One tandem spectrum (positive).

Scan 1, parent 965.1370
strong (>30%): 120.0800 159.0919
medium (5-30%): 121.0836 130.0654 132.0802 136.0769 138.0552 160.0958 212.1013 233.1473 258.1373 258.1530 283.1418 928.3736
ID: Fragments with one fitting formula: 136.0769 C8H10NO+, 130.0654 C9H8N+. No formula scored well. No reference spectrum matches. It comes off at 6.3 min.

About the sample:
Source: Solanum tuberosum
Mass spectrometer: maXis Impact
Preparation in this study: Potato samples processed by six cooking methods, extracted, 5 ul injected on C18 reversed-phase UHPLC, Bruker maXis Impact, positive-mode LC-MS/MS.
Flesh color: Purple
Method: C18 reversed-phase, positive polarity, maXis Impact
Treatment: Microwaved
Strain: Purple Majesty
Material: potato tuber
Study: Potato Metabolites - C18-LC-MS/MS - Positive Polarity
Keywords: Potato metabolites
Accession: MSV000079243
